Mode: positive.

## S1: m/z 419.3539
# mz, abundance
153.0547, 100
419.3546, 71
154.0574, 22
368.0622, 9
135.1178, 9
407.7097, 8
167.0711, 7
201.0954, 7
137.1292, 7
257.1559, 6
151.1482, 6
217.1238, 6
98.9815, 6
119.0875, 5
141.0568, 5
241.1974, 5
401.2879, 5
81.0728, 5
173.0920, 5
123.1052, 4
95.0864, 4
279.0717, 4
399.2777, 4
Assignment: Best ion formula, uncertain: C27H47O3+. This scan alone may not settle the call. Confidence 0.69. It comes off at 556 s.
Fragment ions: 95.0864: C7H11+; 135.1178: C10H15+; 151.1482: C11H19+; 153.0547: C8H9O3+; 167.0711: C9H11O3+; 217.1238: C14H17O2+; 419.3546: C27H47O3+ precursor

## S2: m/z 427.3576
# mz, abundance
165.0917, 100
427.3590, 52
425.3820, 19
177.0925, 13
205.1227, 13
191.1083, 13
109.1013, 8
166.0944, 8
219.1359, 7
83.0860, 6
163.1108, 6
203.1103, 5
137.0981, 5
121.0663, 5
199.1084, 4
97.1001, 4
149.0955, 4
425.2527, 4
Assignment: C29H47O2+; most likely C29H46O2 as [M+H]+. No structure assigned. This scan alone may not settle the call. Confidence 0.76. It comes off at 556 s.
Fragment ions: 83.0860: C6H11+; 109.1013: C8H13+; 165.0917: C10H13O2+; 177.0925: C11H13O2+; 205.1227: C13H17O2+; 427.3590: C29H47O2+ precursor
Possible structures for C29H46O2 [M+H]+ (probability): CC(C)=CCCC(C)=CCCC(C)CCCC1(C)CCc2c(C)c(O)c(C)c(C)c2O1 (0.18); Cc1c(C)c2c(c(C)c1O)CCC(C)(CCCC(C)CC=CC(C)C=CCC(C)C)O2 (0.04); C=CC(C(C)CCC=C(C)CCCC(C)C)C1(C)CCc2c(C)c(O)c(C)c(C)c2O1 (0.04); not listed (0.74)

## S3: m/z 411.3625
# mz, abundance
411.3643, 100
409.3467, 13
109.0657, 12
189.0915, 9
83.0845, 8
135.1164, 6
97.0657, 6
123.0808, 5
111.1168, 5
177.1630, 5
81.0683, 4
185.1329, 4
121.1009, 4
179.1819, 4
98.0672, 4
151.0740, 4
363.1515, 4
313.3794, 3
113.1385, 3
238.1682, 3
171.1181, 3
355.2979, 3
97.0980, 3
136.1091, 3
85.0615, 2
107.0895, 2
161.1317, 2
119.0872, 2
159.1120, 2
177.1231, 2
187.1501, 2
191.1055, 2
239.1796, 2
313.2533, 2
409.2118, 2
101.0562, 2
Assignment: Best ion formula, uncertain: C29H47O+. It comes off at 557 s.

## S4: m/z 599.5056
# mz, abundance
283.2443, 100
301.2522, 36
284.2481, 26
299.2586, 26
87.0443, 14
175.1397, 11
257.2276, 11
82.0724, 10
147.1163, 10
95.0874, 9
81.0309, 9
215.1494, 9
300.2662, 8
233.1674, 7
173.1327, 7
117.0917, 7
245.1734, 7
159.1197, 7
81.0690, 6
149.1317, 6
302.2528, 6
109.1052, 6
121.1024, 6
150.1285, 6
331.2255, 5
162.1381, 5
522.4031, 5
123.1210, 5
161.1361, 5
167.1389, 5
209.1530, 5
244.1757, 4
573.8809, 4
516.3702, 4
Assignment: Best ion formula, uncertain: C39H67O4+. It comes off at 556 s.

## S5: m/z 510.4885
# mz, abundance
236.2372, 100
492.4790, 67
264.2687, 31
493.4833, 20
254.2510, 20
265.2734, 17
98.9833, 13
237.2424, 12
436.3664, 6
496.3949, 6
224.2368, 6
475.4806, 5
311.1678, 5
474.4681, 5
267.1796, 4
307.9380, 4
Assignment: C32H64NO3+; most likely C32H63NO3 as [M+H]+. No structure assigned. Likely class: Sphingolipids. This scan alone may not settle the call. Confidence 0.92. It comes off at 557 s.
Fragment ions: 236.2372: C16H30N+; 264.2687: C18H34N+; 474.4681: C32H60NO+; 492.4790: C32H62NO2+

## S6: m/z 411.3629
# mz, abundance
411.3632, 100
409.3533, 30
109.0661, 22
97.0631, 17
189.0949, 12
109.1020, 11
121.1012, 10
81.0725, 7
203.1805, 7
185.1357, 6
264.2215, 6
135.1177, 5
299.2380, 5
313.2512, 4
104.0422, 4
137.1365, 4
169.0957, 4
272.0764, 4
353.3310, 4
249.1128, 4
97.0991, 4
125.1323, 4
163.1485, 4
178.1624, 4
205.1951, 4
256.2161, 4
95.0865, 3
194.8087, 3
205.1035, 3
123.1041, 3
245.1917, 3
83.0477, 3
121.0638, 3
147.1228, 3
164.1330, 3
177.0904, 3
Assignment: Best ion formula, uncertain: C29H47O+. This scan alone may not settle the call. It comes off at 558 s.

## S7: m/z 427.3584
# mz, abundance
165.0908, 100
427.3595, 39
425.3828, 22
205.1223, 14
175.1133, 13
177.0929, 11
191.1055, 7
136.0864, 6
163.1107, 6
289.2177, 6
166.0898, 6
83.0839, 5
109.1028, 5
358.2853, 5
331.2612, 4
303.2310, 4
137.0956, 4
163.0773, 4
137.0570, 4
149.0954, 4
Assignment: Composition C29H47O2+; not identified further. This scan alone may not settle the call. Confidence 0.91. It comes off at 556 s.
Fragment ions: 137.0956: C9H13O+; 165.0908: C10H13O2+; 205.1223: C13H17O2+; 289.2177: C19H29O2+; 427.3595: C29H47O2+ precursor

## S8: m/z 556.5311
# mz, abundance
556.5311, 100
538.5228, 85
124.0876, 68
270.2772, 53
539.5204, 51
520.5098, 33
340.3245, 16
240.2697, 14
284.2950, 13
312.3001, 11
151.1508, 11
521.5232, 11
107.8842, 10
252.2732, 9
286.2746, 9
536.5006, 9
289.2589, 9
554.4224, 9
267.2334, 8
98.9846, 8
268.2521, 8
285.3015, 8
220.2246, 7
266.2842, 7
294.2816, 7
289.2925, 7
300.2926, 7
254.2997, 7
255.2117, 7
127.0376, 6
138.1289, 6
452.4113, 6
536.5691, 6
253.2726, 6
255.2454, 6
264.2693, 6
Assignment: Likely the lipid Cer 34:0;O3 (C34H69NO4, [M+H]+). This scan alone may not settle the call. Confidence 0.70. It comes off at 556 s.
Fragment ions: 138.1289: C9H16N+; 240.2697: C16H34N+; 255.2117: C19H27+; 264.2693: C18H34N+; 266.2842: C18H36N+; 267.2334: C17H31O2+; 284.2950: C18H38NO+; 286.2746: C17H36NO2+; 520.5098: C34H66NO2+; 538.5228: C34H68NO3+; 556.5311: C34H70NO4+ precursor

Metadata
Organism: Homo sapiens
Acquired on: maXis impact HD
Extract: 90% ethanol-water
Method: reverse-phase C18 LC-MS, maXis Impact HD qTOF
Material: stool (fecal swab)
Data set: American Gut Phase 1 - Metabolomics
Accession: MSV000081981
